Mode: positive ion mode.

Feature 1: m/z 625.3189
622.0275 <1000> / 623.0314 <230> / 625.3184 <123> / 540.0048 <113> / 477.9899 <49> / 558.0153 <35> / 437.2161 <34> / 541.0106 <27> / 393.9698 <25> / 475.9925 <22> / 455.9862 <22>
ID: Ion formula probably C30H50NaO12+. This scan alone may not settle the call. Much of the strong signal is not assigned to this ion. RT = 5.8 min

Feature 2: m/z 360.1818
163.0759 <1000> (C10H11O2+) / 105.0340 <798> (C7H5O+) / 149.0595 <123> (C9H9O2+) / 164.0802 <83> / 106.0383 <58> / 151.0775 <57> (C9H11O2+) / 235.1034 <56> / 119.0883 <55>
ID: Tentatively Di(propylene glycol) dibenzoate, CC(COCC(C)OC(=O)c1ccccc1)OC(=O)c1ccccc1 (C20H22O5, [M+NH4]+). Class: Benzene and substituted derivatives. RT = 5.1 min.
Candidates for C20H22O5 [M+NH4]+, with the chance of each: Di(propylene glycol) dibenzoate, CC(COCC(C)OC(=O)c1ccccc1)OC(=O)c1ccccc1 0.62; 2-(2-benzoyloxypropoxy)propyl benzoate, CC(COC(=O)c1ccccc1)OCC(C)OC(=O)c1ccccc1 0.14; 2-(1-benzoyloxypropan-2-yloxy)propyl benzoate, CC(COC(=O)c1ccccc1)OC(C)COC(=O)c1ccccc1 0.06; 3-(3-benzoyloxypropoxy)propyl benzoate, O=C(OCCCOCCCOC(=O)c1ccccc1)c1ccccc1 0.04; none of these 0.14

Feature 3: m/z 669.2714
669.2703 <1000> (C30H46NaO15+ precursor) / 609.2508 <481> (C28H42NaO13+ loss of C2H4O2) / 549.2306 <255> / 337.1059 <227> / 353.0984 <211> / 610.2528 <207> / 227.1446 <176> (C16H19O+) / 489.2063 <159> (C24H34NaO9+) / 429.1890 <119> (C22H30NaO7+) / 550.2396 <85> / 169.1001 <78> / 409.1563 <77> (C13H29O14+) / 369.1655 <57> (C20H26NaO5+) / 490.2095 <55>
ID: Ion formula probably C30H46NaO15+. RT = 5.3 min

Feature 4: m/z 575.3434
337.1052 <1000> / 261.1103 <509> (C15H17O4+) / 227.1288 <506> (C12H19O4+) / 189.1129 <365> (C9H17O4+) / 387.2359 <357> (C20H35O7+) / 369.2280 <341> (C20H33O6+) / 245.1384 <298> (C12H21O5+) / 365.1357 <284> / 125.0967 <275> (C8H13O+) / 171.1034 <220> (C9H15O3+) / 338.1086 <199> / 557.3319 <157> (C29H49O10+ loss of H2O) / 415.2322 <125> (C21H35O8+) / 539.3227 <112> (C29H47O9+ loss of 2 H2O)
ID: Ion formula probably C29H51O11+. RT = 5.7 min

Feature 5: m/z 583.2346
583.2346 <1000> (C26H40NaO13+ precursor) / 523.2153 <937> (C24H36NaO11+ loss of C2H4O2) / 463.1943 <552> / 201.1297 <248> (C14H17O+) / 524.2188 <245> / 403.1729 <238> (C20H28NaO7+) / 343.1517 <160> (C18H24NaO5+) / 143.0851 <139> / 464.1935 <129> / 283.1303 <126> / 580.3528 <118> / 581.3614 <90> / 404.1728 <82> / 261.1515 <76> (C16H21O3+)
ID: Ion formula probably C26H40NaO13+. RT = 5.1 min

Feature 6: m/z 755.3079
755.3098 <1000> (C34H52NaO17+ precursor) / 695.2873 <364> (C32H48NaO15+ loss of C2H4O2) / 696.2922 <158> / 635.2656 <153> / 253.1598 <93> / 575.2445 <83> (C28H40NaO11+) / 313.1805 <77> / 636.2740 <74> / 515.2224 <55> (C26H36NaO9+) / 697.2913 <46> / 576.2509 <36> / 455.2054 <27> / 314.1843 <23> / 637.2735 <23>
ID: Ion formula probably C34H52NaO17+. RT = 5.5 min

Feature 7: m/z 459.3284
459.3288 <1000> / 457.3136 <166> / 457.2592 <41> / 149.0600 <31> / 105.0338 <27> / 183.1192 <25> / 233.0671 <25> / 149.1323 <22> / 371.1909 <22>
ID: Ranked ion formulas (unconfirmed): C25H47O7+ (78% of fragment height). RT = 5.7 min

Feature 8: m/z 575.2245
337.1047 <1000> / 261.1096 <602> / 338.1082 <205> / 365.1370 <187> / 262.1127 <114> / 366.1429 <77> / 259.0980 <44> (C15H15O4+) / 201.1299 <42> (C14H17O+) / 339.1132 <38> / 233.0791 <34> / 461.2577 <27> / 573.3203 <26> / 335.1813 <26> / 367.1455 <26>
ID: Ion formula probably C31H36NaO9+. RT = 5.2 min

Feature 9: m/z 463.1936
463.1929 <1000> (C22H32NaO9+ precursor) / 347.1116 <241> (C16H20NaO7+) / 461.2875 <83> / 233.0786 <70> / 461.2542 <50> / 348.1149 <35> / 105.0344 <19> (C7H5O+)
ID: C22H32NaO9+; most likely C22H32O9 as [M+Na]+. No structure assigned. RT = 5.3 min

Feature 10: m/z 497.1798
497.1775 <1000> (C25H30NaO9+ precursor) / 261.1085 <115> (C13H18NaO4+) / 233.0775 <85> (C11H14NaO4+) / 381.0956 <72> (C19H18NaO7+) / 285.0682 <22> / 105.0322 <21> / 133.0873 <21> (C6H13O3+) / 495.2904 <20> / 495.1983 <16> / 197.0105 <16> (C8H5O6+)
ID: C25H30NaO9+; most likely C25H30O9 as [M+Na]+. No structure assigned. Class: Benzene and substituted derivatives. RT = 5.6 min

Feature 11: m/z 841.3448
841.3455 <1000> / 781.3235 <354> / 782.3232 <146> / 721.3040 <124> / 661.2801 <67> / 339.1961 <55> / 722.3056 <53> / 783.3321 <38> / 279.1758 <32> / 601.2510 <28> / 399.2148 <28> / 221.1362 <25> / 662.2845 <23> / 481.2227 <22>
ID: Precursor loses C2H4O2 to 781.3235, C6H12O6 to 661.2801. RT = 5.7 min

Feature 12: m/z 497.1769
497.1765 <1000> (C25H30NaO9+ precursor) / 261.1088 <110> (C13H18NaO4+) / 233.0804 <102> / 381.0950 <87> (C19H18NaO7+) / 495.2946 <33> / 177.1108 <31> (C8H17O4+) / 133.0893 <28> / 301.1002 <26> / 135.0816 <25> (C9H11O+) / 149.0626 <24> / 337.1069 <22> / 163.1123 <21> (C11H15O+) / 234.0825 <21> / 305.1021 <20>
ID: C25H30NaO9+; most likely C25H30O9 as [M+Na]+. No structure assigned. RT = 5.6 min

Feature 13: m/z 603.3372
227.1295 <1000> (C12H19O4+) / 415.2329 <638> (C21H35O8+) / 365.1362 <541> / 189.1130 <474> (C9H17O4+) / 397.2232 <462> (C21H33O7+) / 125.0963 <343> (C8H13O+) / 171.1015 <276> (C9H15O3+) / 585.3242 <243> (C30H49O11+ loss of H2O) / 567.3126 <189> (C30H47O10+ loss of 2 H2O) / 398.2261 <187> / 601.3641 <167> / 261.1103 <165> (C15H17O4+) / 245.1370 <141> (C12H21O5+) / 379.2066 <137>
ID: Ion formula probably C30H51O12+. RT = 5.8 min

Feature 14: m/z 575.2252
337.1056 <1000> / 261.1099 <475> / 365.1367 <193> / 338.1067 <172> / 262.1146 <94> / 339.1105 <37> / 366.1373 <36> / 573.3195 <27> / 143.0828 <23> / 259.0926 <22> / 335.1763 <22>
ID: Ion formula probably C31H36NaO9+. RT = 5.1 min

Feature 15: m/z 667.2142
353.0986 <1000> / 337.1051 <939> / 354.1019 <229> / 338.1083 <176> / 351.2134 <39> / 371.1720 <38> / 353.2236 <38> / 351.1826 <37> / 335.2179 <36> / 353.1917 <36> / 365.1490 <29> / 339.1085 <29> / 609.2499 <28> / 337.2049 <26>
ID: Ranked ion formulas (unconfirmed): C38H35O11+ (91% of fragment height). RT = 5.2 min

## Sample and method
Organism: Homo sapiens
Acquired on: maXis
Preparation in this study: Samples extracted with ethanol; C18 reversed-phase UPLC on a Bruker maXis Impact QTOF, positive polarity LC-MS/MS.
Clinical group: healthy late preterm infant
Method: C18 RP-UPLC maXis Impact positive mode
Material: skin swab
